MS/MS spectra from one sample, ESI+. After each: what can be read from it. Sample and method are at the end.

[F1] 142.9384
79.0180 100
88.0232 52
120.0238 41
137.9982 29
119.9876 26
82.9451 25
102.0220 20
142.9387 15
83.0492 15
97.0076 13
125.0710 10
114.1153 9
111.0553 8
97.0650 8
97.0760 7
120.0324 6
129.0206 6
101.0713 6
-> No confident formula. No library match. tR 39 s.

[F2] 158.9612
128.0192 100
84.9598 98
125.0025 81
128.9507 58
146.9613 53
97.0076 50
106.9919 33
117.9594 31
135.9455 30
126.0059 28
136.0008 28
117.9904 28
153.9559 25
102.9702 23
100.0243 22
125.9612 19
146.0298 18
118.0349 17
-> Likely inorganic or metal-containing ion. This scan alone may not settle the call. tR 33 s.

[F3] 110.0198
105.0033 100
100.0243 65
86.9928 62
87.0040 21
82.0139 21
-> Reads as magnesium adduct ion (MgC2H4N3O+). This scan alone may not settle the call. tR 35 s.

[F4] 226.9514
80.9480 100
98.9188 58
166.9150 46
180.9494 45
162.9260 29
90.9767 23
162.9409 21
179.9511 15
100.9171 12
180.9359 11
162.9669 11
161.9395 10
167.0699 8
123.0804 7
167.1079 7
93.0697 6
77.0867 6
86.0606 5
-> Likely inorganic or metal-containing ion. tR 37 s.

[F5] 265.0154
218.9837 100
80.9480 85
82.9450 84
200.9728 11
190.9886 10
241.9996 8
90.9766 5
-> Likely inorganic or metal-containing ion. tR 36 s.

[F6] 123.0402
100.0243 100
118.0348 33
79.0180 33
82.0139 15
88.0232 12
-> Reads as magnesium adduct ion (MgC4H7N2O+). tR 36 s.

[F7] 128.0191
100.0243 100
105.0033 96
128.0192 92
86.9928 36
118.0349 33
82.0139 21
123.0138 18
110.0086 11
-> Reads as magnesium adduct ion (MgC3H6NO3+). tR 36 s.

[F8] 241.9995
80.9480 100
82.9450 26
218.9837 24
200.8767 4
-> Likely inorganic or metal-containing ion. tR 37 s.

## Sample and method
Mass spectrometer: Q Exactive
Study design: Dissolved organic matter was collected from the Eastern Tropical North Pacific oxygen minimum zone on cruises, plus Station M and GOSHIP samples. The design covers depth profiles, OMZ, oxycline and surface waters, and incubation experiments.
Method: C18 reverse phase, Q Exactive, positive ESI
Run type: pooled QC
Study: Lab ETNP 2017 and 2018
Tags: DOM, marine metabolomes
